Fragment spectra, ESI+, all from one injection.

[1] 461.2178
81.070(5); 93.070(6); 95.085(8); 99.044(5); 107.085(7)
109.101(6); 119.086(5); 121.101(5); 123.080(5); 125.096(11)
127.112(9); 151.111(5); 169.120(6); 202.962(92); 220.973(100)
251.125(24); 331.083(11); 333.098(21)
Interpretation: Fragments with one fitting formula: 127.112 C8H15O+, 125.096 C8H13O+, 121.101 C9H13+, 119.086 C9H11+, 109.101 C8H13+, 107.085 C8H11+, 99.044 C5H7O2+, 95.085 C7H11+, 93.070 C7H9+, 81.070 C6H9+. Observed at 4.6 min.

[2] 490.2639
83.086(37) = C6H11+; 93.070(10) = C7H9+; 97.101(35) = C7H13+; 107.086(10) = C8H11+; 111.044(100) = C6H7O2+
111.080(20) = C7H11O+; 115.075(15) = C6H11O2+; 121.065(30) = C8H9O+; 125.096(47) = C8H13O+; 139.075(11) = C8H11O2+
149.096(89) = C10H13O+; 157.086(16) = C8H13O3+; 175.096(30) = C8H15O4+; 189.112(39) = C9H17O4+; 207.138(11) = C13H19O2+
263.128(10) = C15H19O4+; 299.149(10) = C15H23O6+ loss of C8H17NO4; 455.227(97) = C23H35O9+ loss of H2O + NH3
Interpretation: Best ion formula, uncertain: C23H40NO10+. The call may need more than this one scan. Estimated probability 0.57. Observed at 4.6 min.

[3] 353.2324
81.070(26) = C6H9+; 93.070(30) = C7H9+; 95.085(31) = C7H11+; 107.085(33) = C8H11+; 109.101(19) = C8H13+
111.080(28) = C7H11O+; 121.101(22) = C9H13+; 123.080(18) = C8H11O+; 125.096(29) = C8H13O+; 133.101(20) = C10H13+
149.096(22) = C10H13O+; 167.070(28) = C9H11O3+ loss of C11H22O2; 167.106(27) = C10H15O2+ loss of C10H18O3; 173.133(22) = C13H17+ loss of C7H16O5; 195.102(17) = C11H15O3+ loss of C9H18O2
317.212(24) = C20H29O3+ loss of 2 H2O; 335.223(22) = C20H31O4+ loss of H2O; 353.230(100) = C20H33O5+ (precursor)
Interpretation: Ion formula C20H33O5+; adduct and structure open. A better scan would help confirm this. Estimated probability 0.98. Observed at 4.5 min.

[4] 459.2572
79.054(25) = C6H7+; 81.070(25) = C6H9+; 83.049(32) = C5H7O+; 83.086(32) = C6H11+; 93.070(16) = C7H9+
95.085(18) = C7H11+; 97.101(86) = C7H13+; 107.086(43) = C8H11+; 109.101(20) = C8H13+; 111.044(63) = C6H7O2+
121.101(17) = C9H13+; 125.096(100) = C8H13O+; 133.101(21) = C10H13+; 135.080(19) = C9H11O+; 153.091(17) = C9H13O2+
189.112(56) = C9H17O4+; 299.148(22) = C15H23O6+ loss of C8H16O3; 441.247(18) = C23H37O8+ loss of H2O
Interpretation: Best ion formula, uncertain: C23H39O9+. Estimated probability 0.83. Observed at 4.7 min.

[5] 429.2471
79.054(4) = C6H7+; 95.049(9) = C6H7O+; 105.070(5) = C8H9+; 107.049(73) = C7H7O+; 107.085(5) = C8H11+
121.028(27) = C7H5O2+; 133.065(7) = C9H9O+; 135.080(35) = C9H11O+; 151.039(4) = C8H7O3+; 161.060(29) = C10H9O2+
179.070(100) = C10H11O3+; 219.102(35) = C13H15O3+; 237.112(9) = C13H17O4+ loss of C9H20O4; 277.143(7); 295.153(6) = C16H23O5+ loss of C6H14O3
Interpretation: Best ion formula, uncertain: C22H37O8+. A better scan would help confirm this. Estimated probability 0.88. Observed at 4.4 min.

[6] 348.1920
91.054(5) = C7H7+; 106.065(8) = C7H8N+; 109.101(7) = C8H13+; 133.101(16) = C10H13+; 134.071(100) = C7H8N3+
151.112(9) = C10H15O+ loss of C8H11N3O3; 161.096(4) = C11H13O+ loss of C7H13N3O3; 174.185(63); 175.189(55); 260.164(7) = C16H22NO2+ loss of C2H4N2O2
278.175(5) = C16H24NO3+ loss of C2H2N2O; 284.164(13); 330.180(22) = C18H24N3O3+ loss of H2O; 348.188(33) = C18H26N3O4+ (precursor)
Interpretation: Ion C18H26N3O4+, likely [M+H]+ of C18H25N3O4; structure open. Estimated probability 0.75. Observed at 4.2 min.

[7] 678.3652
83.049(9) = C5H7O+; 83.086(23) = C6H11+; 97.101(28) = C7H13+; 107.086(10) = C8H11+; 111.044(100) = C6H7O2+
111.080(13) = C7H11O+; 125.096(45) = C8H13O+; 139.075(7) = C8H11O2+; 153.091(7) = C9H13O2+; 157.086(6) = C8H13O3+
171.102(6) = C9H15O3+; 175.096(24) = C8H15O4+; 189.112(43) = C9H17O4+; 263.128(7) = C15H19O4+; 299.149(8) = C15H23O6+
455.227(32) = C23H35O9+; 469.243(17) = C24H37O9+; 625.321(25) = C32H49O12+ loss of 2 H2O + NH3
Interpretation: Best ion formula, uncertain: C32H56NO14+. Estimated probability 0.60. Observed at 4.8 min.

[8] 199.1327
79.054(45) = C6H7+ loss of C5H12O3; 81.070(43) = C6H9+ loss of C5H10O3; 83.086(38) = C6H11+ loss of C5H8O3; 93.070(65) = C7H9+ loss of C4H10O3; 95.049(46) = C6H7O+ loss of C5H12O2
95.085(35) = C7H11+ loss of C4H8O3; 97.065(57) = C6H9O+ loss of C5H10O2; 99.008(37) = C4H3O3+ loss of C7H16; 107.085(77) = C8H11+ loss of C3H8O3; 109.101(39) = C8H13+ loss of C3H6O3
111.080(27) = C7H11O+ loss of C4H8O2; 135.117(93) = C10H15+ loss of CH2O2 + H2O; 140.047(25); 143.085(52); 153.127(25) = C10H17O+ loss of CH2O2
157.101(100); 171.117(39); 199.132(42) = C11H19O3+ (precursor)
Interpretation: Ion C11H19O3+, likely [M+H]+ of C11H18O3; structure open. Estimated probability 0.82. Observed at 3.9 min.

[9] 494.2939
81.070(24) = C6H9+; 93.070(24) = C7H9+; 95.085(27) = C7H11+; 97.101(42) = C7H13+; 99.044(30) = C5H7O2+
107.085(42) = C8H11+; 109.065(21) = C7H9O+; 109.101(21) = C8H13+; 111.080(21) = C7H11O+; 119.085(26) = C9H11+
121.101(24) = C9H13+; 125.096(95) = C8H13O+; 133.101(24) = C10H13+; 189.112(56) = C9H17O4+; 215.128(100) = C11H19O4+
227.127(65) = C12H19O4+; 245.137(42); 459.257(69) = C23H39O9+ loss of H2O + NH3
Interpretation: Best ion formula, uncertain: C23H44NO10+. Observed at 4.4 min.

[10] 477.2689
79.054(15) = C6H7+; 81.034(22) = C5H5O+; 81.070(14) = C6H9+; 83.049(42) = C5H7O+; 83.086(22) = C6H11+
93.070(18) = C7H9+; 97.101(61) = C7H13+; 99.044(13) = C5H7O2+; 107.086(33) = C8H11+; 111.044(100) = C6H7O2+
125.096(98) = C8H13O+; 129.055(24) = C6H9O3+; 135.080(14) = C9H11O+; 153.091(12) = C9H13O2+; 189.112(56) = C9H17O4+
299.149(26) = C15H23O6+ loss of C8H18O4; 441.248(19) = C23H37O8+ loss of 2 H2O; 459.263(15)
Interpretation: Ion C23H41O10+, likely [M+H]+ of C23H40O10; structure open. Estimated probability 0.85. Observed at 4.0 min.

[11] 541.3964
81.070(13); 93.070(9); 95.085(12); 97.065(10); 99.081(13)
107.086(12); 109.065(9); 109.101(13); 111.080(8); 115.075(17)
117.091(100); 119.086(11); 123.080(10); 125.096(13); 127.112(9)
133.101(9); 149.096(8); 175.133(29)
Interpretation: Tentative formulas, best first: C27H57O10+ (100% of fragment height). Fragments with one fitting formula: 149.096 C10H13O+, 133.101 C10H13+, 127.112 C8H15O+, 125.096 C8H13O+, 123.080 C8H11O+, 119.086 C9H11+, 117.091 C6H13O2+, 115.075 C6H11O2+, 111.080 C7H11O+, 109.101 C8H13+, 109.065 C7H9O+, 107.086 C8H11+, 99.081 C6H11O+, 97.065 C6H9O+, 95.085 C7H11+, 93.070 C7H9+, 81.070 C6H9+. Observed at 4.7 min.

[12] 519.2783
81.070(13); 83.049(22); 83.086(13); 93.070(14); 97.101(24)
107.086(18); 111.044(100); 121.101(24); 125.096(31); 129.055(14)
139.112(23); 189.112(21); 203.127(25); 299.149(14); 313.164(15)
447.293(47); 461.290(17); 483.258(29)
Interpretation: Tentative formulas, best first: C29H43O6S+ (96% of fragment height). Losses from the precursor: 2 H2O to 483.258. Fragments with one fitting formula: 139.112 C9H15O+, 129.055 C6H9O3+, 125.096 C8H13O+, 121.101 C9H13+, 111.044 C6H7O2+, 107.086 C8H11+, 97.101 C7H13+, 93.070 C7H9+, 83.086 C6H11+, 83.049 C5H7O+, 81.070 C6H9+. Observed at 4.3 min.

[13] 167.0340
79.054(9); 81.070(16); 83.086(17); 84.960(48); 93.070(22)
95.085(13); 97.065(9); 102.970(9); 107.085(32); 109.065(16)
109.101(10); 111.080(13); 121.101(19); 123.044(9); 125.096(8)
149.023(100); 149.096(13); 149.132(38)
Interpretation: Ion formula C8H7O4+; adduct and structure open. Observed at 4.3 min.

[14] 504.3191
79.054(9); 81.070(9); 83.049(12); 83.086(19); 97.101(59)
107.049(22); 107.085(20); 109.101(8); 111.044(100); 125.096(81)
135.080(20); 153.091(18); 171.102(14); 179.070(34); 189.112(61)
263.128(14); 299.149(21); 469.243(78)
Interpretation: Fragments with one fitting formula: 171.102 C9H15O3+, 135.080 C9H11O+, 125.096 C8H13O+, 111.044 C6H7O2+, 109.101 C8H13+, 107.085 C8H11+, 107.049 C7H7O+, 97.101 C7H13+, 83.086 C6H11+, 83.049 C5H7O+, 81.070 C6H9+, 79.054 C6H7+. Observed at 4.8 min.

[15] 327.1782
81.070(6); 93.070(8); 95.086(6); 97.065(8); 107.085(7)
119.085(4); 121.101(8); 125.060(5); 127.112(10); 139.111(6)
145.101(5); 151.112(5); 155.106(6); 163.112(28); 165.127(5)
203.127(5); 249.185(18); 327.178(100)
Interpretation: Fragments with one fitting formula: 165.127 C11H17O+, 163.112 C11H15O+, 155.106 C9H15O2+, 151.112 C10H15O+, 145.101 C11H13+, 139.111 C9H15O+, 127.112 C8H15O+, 125.060 C7H9O2+, 121.101 C9H13+, 119.085 C9H11+, 107.085 C8H11+, 97.065 C6H9O+, 95.086 C7H11+, 93.070 C7H9+, 81.070 C6H9+. Observed at 4.0 min.

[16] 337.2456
81.070(6) = C6H9+; 93.070(7) = C7H9+; 95.086(10) = C7H11+; 105.070(5) = C8H9+; 107.085(9) = C8H11+
109.065(6) = C7H9O+; 109.101(6) = C8H13+; 111.081(5) = C7H11O+; 121.101(6) = C9H13+; 123.081(5) = C8H11O+
125.096(7) = C8H13O+; 126.053(59) = C4H9NNaO2+; 133.101(6) = C10H13+; 149.096(6) = C10H13O+ loss of C7H21N2NaO2; 212.201(65) = C13H26NO+ loss of C4H8NNaO2
234.183(49) = C13H25NNaO+ loss of C4H9NO2; 279.241(87) = C15H32N2NaO+ loss of C2H2O2; 337.246(100) = C17H34N2NaO3+ (precursor)
Interpretation: Best ion formula, uncertain: C17H34N2NaO3+. Estimated probability 0.59. Observed at 4.1 min.
Candidates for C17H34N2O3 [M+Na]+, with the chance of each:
  2-[3-(decanoylamino)propyl-dimethylazaniumyl]acetate, CCCCCCCCCC(=O)NCCC[N+](C)(C)CC(=O)[O-] (17%)
  CCCCCCCCCCC(=O)NCCN(CC)CC(=O)O (in silico) (5%)
  something else (78%)

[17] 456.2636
83.086(24) = C6H11+; 89.060(19) = C4H9O2+; 97.101(9) = C7H13+; 99.008(33) = C4H3O3+; 101.023(13) = C4H5O3+
109.101(20) = C8H13+; 111.044(39) = C6H7O2+; 111.081(14) = C7H11O+; 111.117(100) = C8H15+; 112.048(18)
117.018(8) = C4H5O4+; 125.096(10) = C8H13O+; 127.112(32) = C8H15O+; 129.127(40) = C8H17O+; 133.086(8) = C6H13O3+
157.122(15) = C9H17O2+; 180.980(44) = C4H5O6S+; 198.991(88) = C4H7O7S+
Interpretation: Best ion formula, uncertain: C20H42NO8S+. A better scan would help confirm this. Estimated probability 0.69. Observed at 4.6 min.

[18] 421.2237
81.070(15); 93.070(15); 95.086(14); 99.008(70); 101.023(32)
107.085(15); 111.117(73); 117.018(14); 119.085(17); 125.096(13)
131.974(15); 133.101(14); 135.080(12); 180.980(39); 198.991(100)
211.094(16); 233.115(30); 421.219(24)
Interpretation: Fragments with one fitting formula: 135.080 C9H11O+, 133.101 C10H13+, 125.096 C8H13O+, 119.085 C9H11+, 111.117 C8H15+, 107.085 C8H11+, 101.023 C4H5O3+, 99.008 C4H3O3+, 95.086 C7H11+, 93.070 C7H9+, 81.070 C6H9+. Observed at 4.6 min.

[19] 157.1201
79.054(34) = C6H7+ loss of C3H10O2; 81.070(27) = C6H9+ loss of C3H8O2; 83.049(67) = C5H7O+ loss of C4H10O; 83.085(14) = C6H11+ loss of C3H6O2; 93.070(64) = C7H9+ loss of C2H8O2
95.086(40) = C7H11+ loss of C2H6O2; 97.065(46) = C6H9O+ loss of C3H8O; 97.101(53) = C7H13+ loss of C2H4O2; 111.080(10) = C7H11O+ loss of C2H6O; 111.117(9) = C8H15+ loss of CH2O2
115.964(24); 121.101(39) = C9H13+ loss of 2 H2O; 129.070(33); 139.076(7); 139.112(69) = C9H15O+ loss of H2O
141.070(8); 142.078(57); 157.122(100) = C9H17O2+ (precursor)
Interpretation: Ion C9H17O2+, likely [M+H]+ of C9H16O2; structure open. Estimated probability 0.81. Observed at 4.4 min.

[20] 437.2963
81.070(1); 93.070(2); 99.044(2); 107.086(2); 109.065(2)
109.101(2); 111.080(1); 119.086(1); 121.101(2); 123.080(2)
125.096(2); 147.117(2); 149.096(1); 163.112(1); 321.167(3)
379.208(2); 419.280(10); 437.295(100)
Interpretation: Fragments with one fitting formula: 163.112 C11H15O+, 149.096 C10H13O+, 147.117 C11H15+, 125.096 C8H13O+, 123.080 C8H11O+, 121.101 C9H13+, 119.086 C9H11+, 111.080 C7H11O+, 109.101 C8H13+, 109.065 C7H9O+, 107.086 C8H11+, 99.044 C5H7O2+, 93.070 C7H9+, 81.070 C6H9+. Observed at 4.0 min.

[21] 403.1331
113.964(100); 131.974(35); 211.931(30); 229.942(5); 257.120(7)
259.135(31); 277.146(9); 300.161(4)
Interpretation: Reads as iron adduct ion (FeC16H31N2O4S+). Estimated probability 0.83. Observed at 4.8 min.

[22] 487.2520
79.054(4) = C6H7+; 81.034(8) = C5H5O+; 81.070(5) = C6H9+; 83.049(23) = C5H7O+; 83.086(13) = C6H11+
97.101(42) = C7H13+; 107.086(14) = C8H11+; 111.044(100) = C6H7O2+; 125.096(47) = C8H13O+; 135.080(5) = C9H11O+
153.091(7) = C9H13O2+; 171.102(7) = C9H15O3+; 189.112(34) = C9H17O4+; 243.122(6) = C12H19O5+; 263.128(8) = C15H19O4+
299.149(9) = C15H23O6+ loss of C9H16O4; 469.243(11) = C24H37O9+ loss of H2O; 487.253(7) = C24H39O10+ (precursor)
Interpretation: Best ion formula, uncertain: C24H39O10+. Estimated probability 0.56. Observed at 4.1 min.
Candidates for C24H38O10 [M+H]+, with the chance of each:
  O=C(O)CCCCCCCC(=O)OC1COC2C(OC(=O)CCCCCCCC(=O)O)COC12 (in silico) (18%)
  something else (82%)

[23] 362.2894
81.070(36) = C6H9+; 91.054(100) = C7H7+; 93.070(41) = C7H9+; 95.085(60) = C7H11+; 99.044(29) = C5H7O2+
107.085(46) = C8H11+; 109.101(60) = C8H13+; 113.964(78); 117.069(79) = C9H9+; 119.085(94) = C9H11+
125.096(46) = C8H13O+; 126.100(27); 133.065(95) = C9H9O+; 135.080(39) = C9H11O+; 149.132(28) = C11H17+
173.118(34) = C9H17O3+ loss of C10H23NO2; 226.217(46) = C14H28NO+ loss of C5H12O4; 259.134(35)
Interpretation: Ion formula C19H40NO5+; adduct and structure open. A better scan would help confirm this. Estimated probability 0.95. Observed at 4.8 min.

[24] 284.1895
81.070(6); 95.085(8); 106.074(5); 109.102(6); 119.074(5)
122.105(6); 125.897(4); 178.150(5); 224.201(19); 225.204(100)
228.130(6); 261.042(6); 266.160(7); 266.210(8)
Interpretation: Fragments with one fitting formula: 109.102 C8H13+, 95.085 C7H11+, 81.070 C6H9+. Observed at 4.7 min.

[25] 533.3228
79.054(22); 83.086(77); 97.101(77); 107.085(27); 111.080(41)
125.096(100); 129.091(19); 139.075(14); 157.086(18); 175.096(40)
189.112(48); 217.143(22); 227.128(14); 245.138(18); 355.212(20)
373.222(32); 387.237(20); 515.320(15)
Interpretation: Tentative formulas, best first: C29H45N2O7+ (93% of fragment height). Fragments with one fitting formula: 157.086 C8H13O3+, 129.091 C7H13O2+, 125.096 C8H13O+, 111.080 C7H11O+, 107.085 C8H11+, 97.101 C7H13+, 83.086 C6H11+, 79.054 C6H7+. Observed at 4.8 min.

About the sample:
Organism listed for the study: Homo sapiens
MS platform: Q Exactive
This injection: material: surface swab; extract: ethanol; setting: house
Project: Homechem LCMS data
Keywords: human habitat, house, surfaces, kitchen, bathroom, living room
